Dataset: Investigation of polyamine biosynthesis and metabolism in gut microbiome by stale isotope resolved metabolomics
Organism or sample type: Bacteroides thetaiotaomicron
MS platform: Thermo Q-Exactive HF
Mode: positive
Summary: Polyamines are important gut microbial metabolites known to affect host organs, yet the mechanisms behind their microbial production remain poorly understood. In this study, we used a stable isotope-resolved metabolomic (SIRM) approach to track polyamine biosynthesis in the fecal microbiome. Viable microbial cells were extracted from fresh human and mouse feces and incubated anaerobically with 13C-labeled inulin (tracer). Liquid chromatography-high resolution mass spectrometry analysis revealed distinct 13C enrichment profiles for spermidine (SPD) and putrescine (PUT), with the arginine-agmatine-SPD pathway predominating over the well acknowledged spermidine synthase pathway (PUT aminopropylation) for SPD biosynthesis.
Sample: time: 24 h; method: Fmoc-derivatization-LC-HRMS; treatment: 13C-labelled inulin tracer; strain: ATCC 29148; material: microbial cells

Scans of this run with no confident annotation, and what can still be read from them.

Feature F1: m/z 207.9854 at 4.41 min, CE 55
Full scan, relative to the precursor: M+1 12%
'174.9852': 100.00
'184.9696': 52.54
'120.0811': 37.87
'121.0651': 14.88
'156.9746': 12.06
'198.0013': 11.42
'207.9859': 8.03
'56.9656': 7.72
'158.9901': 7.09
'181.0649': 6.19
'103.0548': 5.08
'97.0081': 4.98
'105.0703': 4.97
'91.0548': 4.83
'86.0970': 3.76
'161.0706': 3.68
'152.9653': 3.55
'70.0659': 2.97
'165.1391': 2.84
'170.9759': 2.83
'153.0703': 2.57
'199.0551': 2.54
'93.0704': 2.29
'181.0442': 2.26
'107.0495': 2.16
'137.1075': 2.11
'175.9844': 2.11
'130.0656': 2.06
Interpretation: Reads as inorganic or metal-containing ion. A better scan would help confirm this. Confidence 0.78.

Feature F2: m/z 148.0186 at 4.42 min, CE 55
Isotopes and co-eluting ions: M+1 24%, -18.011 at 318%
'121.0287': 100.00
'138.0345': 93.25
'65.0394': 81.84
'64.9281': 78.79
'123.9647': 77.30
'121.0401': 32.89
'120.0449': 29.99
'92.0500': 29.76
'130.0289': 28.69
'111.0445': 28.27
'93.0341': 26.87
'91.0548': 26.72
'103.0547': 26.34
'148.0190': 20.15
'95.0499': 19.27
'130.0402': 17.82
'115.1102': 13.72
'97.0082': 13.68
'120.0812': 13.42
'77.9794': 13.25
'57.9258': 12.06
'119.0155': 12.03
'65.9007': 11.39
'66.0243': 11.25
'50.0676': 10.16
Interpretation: Formula: undetermined. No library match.

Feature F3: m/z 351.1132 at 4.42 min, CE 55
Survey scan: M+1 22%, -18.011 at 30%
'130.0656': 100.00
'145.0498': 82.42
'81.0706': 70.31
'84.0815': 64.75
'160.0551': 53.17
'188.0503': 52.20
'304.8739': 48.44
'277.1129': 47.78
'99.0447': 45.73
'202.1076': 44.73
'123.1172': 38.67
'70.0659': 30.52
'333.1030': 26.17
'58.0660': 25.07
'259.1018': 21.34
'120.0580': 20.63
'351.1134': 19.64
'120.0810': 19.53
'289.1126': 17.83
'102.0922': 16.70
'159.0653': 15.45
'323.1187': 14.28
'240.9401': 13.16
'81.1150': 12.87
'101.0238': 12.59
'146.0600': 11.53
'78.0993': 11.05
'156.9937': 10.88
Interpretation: Mass differences fit H2O to 333.1030, CO to 323.1187, C2H2O3 to 277.1129. By mass alone: 145.0498 C6H9O4+, 130.0656 C9H8N+, 123.1172 C9H15+, 120.0810 C8H10N+, 102.0922 C5H12NO+, 101.0238 C4H5O3+, 99.0447 C5H7O2+, 84.0815 C5H10N+, 81.0706 C6H9+. Commonly read as 130.0656 (indole methylene), 120.0810 (phenylalanine immonium), 84.0815 (lysine or pipecolate immonium), though other structures fit. Formula: undetermined. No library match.

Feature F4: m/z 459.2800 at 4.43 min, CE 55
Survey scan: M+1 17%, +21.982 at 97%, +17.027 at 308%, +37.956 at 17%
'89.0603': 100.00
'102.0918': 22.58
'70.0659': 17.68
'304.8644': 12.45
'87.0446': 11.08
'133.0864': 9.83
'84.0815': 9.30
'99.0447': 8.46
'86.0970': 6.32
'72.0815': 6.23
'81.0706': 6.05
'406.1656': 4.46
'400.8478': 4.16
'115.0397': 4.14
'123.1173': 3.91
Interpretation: By mass alone: 133.0864 C6H13O3+, 102.0918 C5H12NO+, 99.0447 C5H7O2+, 89.0603 C4H9O2+, 87.0446 C4H7O2+, 86.0970 C5H12N+, 84.0815 C5H10N+, 81.0706 C6H9+, 72.0815 C4H10N+. Commonly read as 89.0603 (polyethylene glycol unit), though other structures fit. Formula: undetermined. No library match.

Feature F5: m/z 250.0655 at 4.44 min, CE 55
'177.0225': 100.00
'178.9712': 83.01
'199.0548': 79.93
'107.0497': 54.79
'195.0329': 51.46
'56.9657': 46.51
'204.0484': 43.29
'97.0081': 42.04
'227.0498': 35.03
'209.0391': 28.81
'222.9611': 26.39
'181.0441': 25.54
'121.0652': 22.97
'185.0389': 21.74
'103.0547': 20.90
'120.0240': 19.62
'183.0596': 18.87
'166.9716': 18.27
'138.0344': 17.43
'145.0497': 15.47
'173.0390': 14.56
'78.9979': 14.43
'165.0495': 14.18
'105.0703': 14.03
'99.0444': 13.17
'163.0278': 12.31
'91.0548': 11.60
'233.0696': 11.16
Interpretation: By mass alone: 121.0652 C8H9O+, 107.0497 C7H7O+, 105.0703 C8H9+, 103.0547 C8H7+, 91.0548 C7H7+. Formula: undetermined. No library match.

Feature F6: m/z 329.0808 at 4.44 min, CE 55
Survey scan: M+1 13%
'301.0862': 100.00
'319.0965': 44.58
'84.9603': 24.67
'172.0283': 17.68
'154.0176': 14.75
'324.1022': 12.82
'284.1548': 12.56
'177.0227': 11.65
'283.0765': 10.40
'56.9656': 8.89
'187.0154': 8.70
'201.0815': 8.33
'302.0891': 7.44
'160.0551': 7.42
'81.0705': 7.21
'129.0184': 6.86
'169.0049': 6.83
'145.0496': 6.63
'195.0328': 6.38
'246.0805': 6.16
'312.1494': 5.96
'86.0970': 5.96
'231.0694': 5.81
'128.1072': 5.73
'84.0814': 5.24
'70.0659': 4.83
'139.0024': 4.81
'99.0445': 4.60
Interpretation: Mass differences fit CO to 301.0862, CH2O2 to 283.0765. By mass alone: 129.0184 C5H5O4+, 128.1072 C7H14NO+, 86.0970 C5H12N+, 84.0814 C5H10N+, 81.0705 C6H9+. Formula: undetermined. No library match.

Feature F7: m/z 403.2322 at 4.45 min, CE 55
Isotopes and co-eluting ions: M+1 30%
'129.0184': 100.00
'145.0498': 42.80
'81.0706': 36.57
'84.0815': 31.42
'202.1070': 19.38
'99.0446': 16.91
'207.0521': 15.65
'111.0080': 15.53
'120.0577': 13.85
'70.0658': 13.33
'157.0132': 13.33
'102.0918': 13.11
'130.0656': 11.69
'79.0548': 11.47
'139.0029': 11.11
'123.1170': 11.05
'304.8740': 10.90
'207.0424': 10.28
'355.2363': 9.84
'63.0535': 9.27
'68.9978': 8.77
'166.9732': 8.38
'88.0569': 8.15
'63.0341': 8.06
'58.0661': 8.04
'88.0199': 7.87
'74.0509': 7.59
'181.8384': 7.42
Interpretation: By mass alone: 145.0498 C6H9O4+, 130.0656 C9H8N+, 129.0184 C5H5O4+, 123.1170 C9H15+, 111.0080 C5H3O3+, 102.0918 C5H12NO+, 99.0446 C5H7O2+, 84.0815 C5H10N+, 81.0706 C6H9+, 79.0548 C6H7+, 70.0658 C4H8N+. Commonly read as 84.0815 (lysine or pipecolate immonium), though other structures fit. Formula: undetermined. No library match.

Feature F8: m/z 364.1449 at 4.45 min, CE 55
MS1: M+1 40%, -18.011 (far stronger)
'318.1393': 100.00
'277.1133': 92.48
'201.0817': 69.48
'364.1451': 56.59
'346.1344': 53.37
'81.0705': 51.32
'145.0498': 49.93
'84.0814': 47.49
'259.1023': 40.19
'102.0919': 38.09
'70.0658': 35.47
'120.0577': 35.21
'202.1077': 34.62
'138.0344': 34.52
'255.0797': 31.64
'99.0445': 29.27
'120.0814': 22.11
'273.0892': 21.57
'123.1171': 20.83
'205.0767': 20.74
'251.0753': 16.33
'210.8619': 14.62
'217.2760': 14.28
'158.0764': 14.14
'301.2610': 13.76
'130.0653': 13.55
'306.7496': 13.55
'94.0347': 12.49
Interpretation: Mass differences fit H2O to 346.1344. By mass alone: 145.0498 C6H9O4+, 130.0653 C9H8N+, 123.1171 C9H15+, 120.0814 C8H10N+, 102.0919 C5H12NO+, 99.0445 C5H7O2+, 84.0814 C5H10N+, 81.0705 C6H9+, 70.0658 C4H8N+. Commonly read as 120.0814 (phenylalanine immonium), 84.0814 (lysine or pipecolate immonium), 70.0658 (proline immonium), though other structures fit. Formula: undetermined. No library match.

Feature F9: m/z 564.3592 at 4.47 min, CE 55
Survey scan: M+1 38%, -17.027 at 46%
'89.0603': 100.00 [C4H9O2+ (piece *CCOCCO)]
'304.8728': 18.55
'133.0863': 16.67 [C6H13O3+ (piece *CCOCCOCCO)]
'70.0659': 12.23
'87.0449': 10.03 [C4H7O2+]
'395.0908': 8.10
'484.1941': 7.76
'128.8478': 7.74
'486.3883': 7.38
'476.7725': 7.36
'129.0654': 7.24
'71.0996': 7.20
'158.0429': 7.15
'77.1011': 7.13
'58.0569': 6.01
Interpretation: [M+NH4]+ of C24H50O13, probably dodecaethylene glycol, OCCOCCOCCOCCOCCOCCOCCOCCOCCOCCOCCOCCO. Confidence 0.77.
Possible structures for C24H50O13 [M+NH4]+ (probability): dodecaethylene glycol, OCCOCCOCCOCCOCCOCCOCCOCCOCCOCCOCCOCCO, p=77%; not listed, p=23%

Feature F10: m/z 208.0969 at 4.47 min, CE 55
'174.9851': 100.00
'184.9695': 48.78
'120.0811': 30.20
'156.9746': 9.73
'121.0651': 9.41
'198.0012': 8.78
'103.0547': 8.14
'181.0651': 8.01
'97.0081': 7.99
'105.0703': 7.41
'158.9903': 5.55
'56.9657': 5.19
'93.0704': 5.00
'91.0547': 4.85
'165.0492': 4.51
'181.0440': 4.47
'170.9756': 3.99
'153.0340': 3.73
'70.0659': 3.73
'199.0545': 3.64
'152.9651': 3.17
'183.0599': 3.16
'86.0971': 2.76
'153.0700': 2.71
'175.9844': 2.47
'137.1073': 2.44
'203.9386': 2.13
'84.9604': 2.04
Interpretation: C11H14NO3+; most likely C11H13NO3 as [M+H]+. No structure assigned. Much of the strong signal is not assigned to this ion. The spectrum may be mixed.

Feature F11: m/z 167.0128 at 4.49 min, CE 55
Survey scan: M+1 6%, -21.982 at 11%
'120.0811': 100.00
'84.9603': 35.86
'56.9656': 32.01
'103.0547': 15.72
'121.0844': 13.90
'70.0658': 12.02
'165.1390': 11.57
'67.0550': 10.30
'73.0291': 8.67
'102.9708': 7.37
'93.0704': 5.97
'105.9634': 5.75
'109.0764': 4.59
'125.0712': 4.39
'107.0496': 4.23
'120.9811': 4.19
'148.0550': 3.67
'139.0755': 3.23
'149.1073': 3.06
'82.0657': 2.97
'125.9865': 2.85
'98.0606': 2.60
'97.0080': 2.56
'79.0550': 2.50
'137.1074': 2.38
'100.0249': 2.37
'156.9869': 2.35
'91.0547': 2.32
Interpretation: By mass alone: 73.0291 C3H5O2+. Formula: undetermined. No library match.

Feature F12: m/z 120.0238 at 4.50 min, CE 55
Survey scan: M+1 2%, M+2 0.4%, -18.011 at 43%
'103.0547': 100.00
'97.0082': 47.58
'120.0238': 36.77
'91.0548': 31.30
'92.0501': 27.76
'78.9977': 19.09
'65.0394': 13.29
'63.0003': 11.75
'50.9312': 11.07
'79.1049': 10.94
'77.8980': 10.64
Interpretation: Formula: undetermined. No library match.

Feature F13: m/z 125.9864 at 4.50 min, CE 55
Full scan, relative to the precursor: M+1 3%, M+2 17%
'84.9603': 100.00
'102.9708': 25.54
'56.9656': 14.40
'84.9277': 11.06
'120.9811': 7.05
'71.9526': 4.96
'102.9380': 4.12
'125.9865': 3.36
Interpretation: Probably not a sample metabolite as such: calcium adduct ion, CaC3H4NO2+. Confidence 0.65.

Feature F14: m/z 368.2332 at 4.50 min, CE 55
'179.0857': 100.00 [C14H11+]
'178.0779': 30.44 [C14H10+•]
'72.0815': 19.80 [C4H10N+]
'84.0814': 12.16 [C5H10N+]
'81.0705': 8.76 [C6H9+]
'145.0497': 8.17
'202.1074': 7.59
'180.0890': 6.52
'99.0445': 5.53 [C5H7O2+]
'123.1171': 4.84 [C9H15+]
'70.0659': 4.67 [C4H8N+]
'86.0971': 4.10 [C5H12N+]
'112.1124': 3.86
'102.0554': 3.85
'58.0660': 3.72
'155.1179': 3.41
'243.0555': 3.26
'239.0619': 3.17
'340.0963': 3.01
'209.1014': 2.64
'68.0503': 2.58
'173.1286': 2.56
'328.0514': 2.36
'322.1348': 2.33
'336.6723': 2.29
'102.0919': 2.25
'182.0322': 2.21
'336.6519': 2.13
Interpretation: Best ion formula, uncertain: C22H30N3O2+. Likely class: Fluorenes. Confidence 0.68. The spectrum may be mixed.
Possible structures for C22H29N3O2 [M+H]+ (probability): NCCCCN(CCCN)C(=O)OCC1c2ccccc2-c2ccccc21, p=10%; NCCCNCCCCNC(=O)OCC1c2ccccc2-c2ccccc21 (in silico), p=9%; NCCCCNCCCNC(=O)OCC1c2ccccc2-c2ccccc21 (in silico), p=4%; not listed, p=77%

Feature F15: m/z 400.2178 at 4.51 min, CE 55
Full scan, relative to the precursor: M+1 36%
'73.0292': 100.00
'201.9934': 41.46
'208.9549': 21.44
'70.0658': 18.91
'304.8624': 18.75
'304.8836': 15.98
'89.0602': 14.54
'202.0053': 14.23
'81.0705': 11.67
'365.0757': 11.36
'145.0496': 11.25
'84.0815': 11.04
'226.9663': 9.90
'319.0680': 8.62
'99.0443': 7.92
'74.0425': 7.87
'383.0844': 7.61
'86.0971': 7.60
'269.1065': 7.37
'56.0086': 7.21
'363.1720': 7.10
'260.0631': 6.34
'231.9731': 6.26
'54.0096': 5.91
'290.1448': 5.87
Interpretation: By mass alone: 99.0443 C5H7O2+, 89.0602 C4H9O2+, 86.0971 C5H12N+, 84.0815 C5H10N+, 81.0705 C6H9+, 73.0292 C3H5O2+, 70.0658 C4H8N+. Commonly read as 70.0658 (proline immonium), though other structures fit. Formula: undetermined. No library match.

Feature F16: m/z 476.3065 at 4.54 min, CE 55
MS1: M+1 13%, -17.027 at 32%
'89.0603': 100.00 [C4H9O2+ (piece *CCOCCO)]
'133.0861': 14.92 [C6H13O3+ (piece *CCOCCOCCO)]
'70.0658': 13.53
'84.0814': 11.37
'87.0447': 10.91 [C4H7O2+]
'99.0442': 7.73 [C5H7O2+]
'207.2132': 7.69
'86.0970': 6.65
'350.9470': 6.40
'120.0813': 6.22
'304.8715': 6.21
'65.8940': 5.44
'74.0451': 5.37
'132.0801': 4.97
'124.8390': 4.85
'278.9919': 4.57
'119.1409': 4.20
Interpretation: [M+NH4]+ of C20H42O11, probably decaethylene glycol, OCCOCCOCCOCCOCCOCCOCCOCCOCCOCCO. Confidence 0.77.
Possible structures for C20H42O11 [M+NH4]+ (probability): decaethylene glycol, OCCOCCOCCOCCOCCOCCOCCOCCOCCOCCO, p=77%; not listed, p=23%

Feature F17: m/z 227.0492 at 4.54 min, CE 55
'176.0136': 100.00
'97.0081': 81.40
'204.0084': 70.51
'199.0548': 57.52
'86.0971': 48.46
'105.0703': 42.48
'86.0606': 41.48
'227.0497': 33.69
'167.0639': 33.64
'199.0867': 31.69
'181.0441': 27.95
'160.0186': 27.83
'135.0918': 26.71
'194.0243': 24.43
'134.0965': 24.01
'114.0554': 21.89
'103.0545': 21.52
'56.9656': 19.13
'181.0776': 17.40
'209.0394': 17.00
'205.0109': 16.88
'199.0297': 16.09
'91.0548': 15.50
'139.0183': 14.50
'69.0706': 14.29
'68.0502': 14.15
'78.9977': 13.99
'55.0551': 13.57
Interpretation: Mass differences fit CO to 199.0548. By mass alone: 135.0918 C8H11N2+, 114.0554 C5H8NO2+, 105.0703 C8H9+, 103.0545 C8H7+, 91.0548 C7H7+, 86.0606 C4H8NO+, 69.0706 C5H9+, 68.0502 C4H6N+. Commonly read as 91.0548 (benzyl or tropylium), though other structures fit. Formula: undetermined. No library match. The spectrum may be mixed.

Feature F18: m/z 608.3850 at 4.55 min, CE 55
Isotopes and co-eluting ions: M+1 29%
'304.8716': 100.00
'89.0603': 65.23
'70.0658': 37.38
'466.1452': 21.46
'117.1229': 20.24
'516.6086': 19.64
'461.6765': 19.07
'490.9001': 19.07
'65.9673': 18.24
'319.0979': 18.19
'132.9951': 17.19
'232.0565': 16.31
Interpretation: Best ion formula, uncertain: C26H58NO14+. A better scan would help confirm this. Much of the strong signal is not assigned to this ion.

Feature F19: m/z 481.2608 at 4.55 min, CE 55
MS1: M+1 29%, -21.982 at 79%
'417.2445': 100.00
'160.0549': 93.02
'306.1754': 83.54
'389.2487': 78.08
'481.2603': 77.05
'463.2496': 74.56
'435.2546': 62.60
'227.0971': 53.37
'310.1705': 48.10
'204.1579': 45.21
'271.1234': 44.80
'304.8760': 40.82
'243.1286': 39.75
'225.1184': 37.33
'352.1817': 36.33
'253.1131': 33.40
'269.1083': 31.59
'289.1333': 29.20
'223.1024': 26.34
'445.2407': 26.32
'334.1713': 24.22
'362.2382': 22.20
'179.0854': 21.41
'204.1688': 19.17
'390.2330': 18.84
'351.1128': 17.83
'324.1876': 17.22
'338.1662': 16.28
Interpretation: Mass differences fit 2 H2O to 445.2407. Formula: undetermined. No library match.
